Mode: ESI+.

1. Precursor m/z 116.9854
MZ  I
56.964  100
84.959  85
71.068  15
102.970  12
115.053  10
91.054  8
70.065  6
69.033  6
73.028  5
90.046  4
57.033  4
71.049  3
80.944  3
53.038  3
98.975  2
Reads as inorganic or metal-containing ion. Elutes at 147 s.

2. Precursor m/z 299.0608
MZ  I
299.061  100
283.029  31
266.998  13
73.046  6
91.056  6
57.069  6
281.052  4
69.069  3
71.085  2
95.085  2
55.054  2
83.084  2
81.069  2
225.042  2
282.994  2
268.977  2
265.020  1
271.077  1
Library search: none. No formula scored well. Fragments with one fitting formula: 95.085 C7H11+, 83.084 C6H11+, 81.069 C6H9+, 71.085 C5H11+, 69.069 C5H9+, 57.069 C4H9+, 55.054 C4H7+. Elutes at 148 s.

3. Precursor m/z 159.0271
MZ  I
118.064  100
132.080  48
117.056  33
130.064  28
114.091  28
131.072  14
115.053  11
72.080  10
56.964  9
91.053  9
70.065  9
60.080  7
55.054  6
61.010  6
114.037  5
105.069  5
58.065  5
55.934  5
Ion formula probably C5H4N4NaO+. This ion alone may not settle the call. Some main peaks are unassigned, so the spectrum may be mixed. Elutes at 148 s.

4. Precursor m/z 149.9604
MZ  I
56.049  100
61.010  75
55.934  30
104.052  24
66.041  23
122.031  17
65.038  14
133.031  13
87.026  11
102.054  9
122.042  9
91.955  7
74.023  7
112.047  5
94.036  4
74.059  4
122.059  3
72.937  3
Likely iron adduct ion: FeC2H6O4+. A better scan would help confirm this. Elutes at 148 s.

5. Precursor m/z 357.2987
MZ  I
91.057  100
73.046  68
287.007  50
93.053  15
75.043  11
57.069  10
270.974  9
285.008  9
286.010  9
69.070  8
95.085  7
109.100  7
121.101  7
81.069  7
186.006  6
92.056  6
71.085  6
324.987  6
Ion formula probably C21H41O4+. Some main peaks are unassigned, so the spectrum may be mixed. Elutes at 149 s.

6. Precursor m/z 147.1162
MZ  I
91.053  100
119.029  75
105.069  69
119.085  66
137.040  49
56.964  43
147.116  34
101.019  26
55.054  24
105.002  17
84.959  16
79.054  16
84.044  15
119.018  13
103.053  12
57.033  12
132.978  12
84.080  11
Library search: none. No formula scored well. Precursor loses C2H4 to 119.085, C3H6 to 105.069, C4H8 to 91.053, C5H8 to 79.054. Fragments with one fitting formula: 119.085 C9H11+, 105.069 C8H9+, 103.053 C8H7+, 91.053 C7H7+, 79.054 C6H7+, 55.054 C4H7+. Possible markers: 91.053 (benzyl or tropylium). Elutes at 149 s.

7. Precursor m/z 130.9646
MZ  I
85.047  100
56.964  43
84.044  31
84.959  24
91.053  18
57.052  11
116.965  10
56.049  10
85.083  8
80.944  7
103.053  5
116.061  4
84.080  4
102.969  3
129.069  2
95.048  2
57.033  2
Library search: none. No formula scored well. Precursor loses CH2O2 to 84.959, C2H2O3 to 56.964. Elutes at 150 s.

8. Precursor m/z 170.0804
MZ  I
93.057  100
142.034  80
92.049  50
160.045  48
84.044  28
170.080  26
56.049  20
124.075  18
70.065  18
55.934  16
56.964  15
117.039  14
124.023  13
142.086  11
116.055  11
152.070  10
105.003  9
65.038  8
Likely formula C8H11NO3 ([M+H]+, ion C8H12NO3+). Elutes at 150 s.
Ranked candidates for C8H11NO3 [M+H]+: pyridoxine, Cc1ncc(CO)c(CO)c1O, p=0.08; 7-(hydroxymethyl)-2,3-dihydro-1H-pyrrolizine-1,2-diol, OCc1ccn2c1C(O)C(O)C2, p=0.07; other, p=0.85
Peak formulas, by exact mass: 56.049 = C3H6N+; 65.038 = C5H5+; 70.065 = C4H8N+; 84.044 = C4H6NO+ (C4H6O2 lost); 92.049 = C6H6N+ (C2H6O3 lost); 93.057 = C6H7N+•; 124.075 = C7H10NO+ (CH2O2 lost); 142.086 = C7H12NO2+ (CO lost); 152.070 = C8H10NO2+ (H2O lost); 170.080 = C8H12NO3+ (precursor)

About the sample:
Species: Homo sapiens
Instrument: Orbitrap Fusion Lumos
Method: C18 HSS T3, positive mode
Material: plasma (NIST RM 8231 suite)
Group: suite 1 material C
Extract: cold ethanol protein precipitation
Title: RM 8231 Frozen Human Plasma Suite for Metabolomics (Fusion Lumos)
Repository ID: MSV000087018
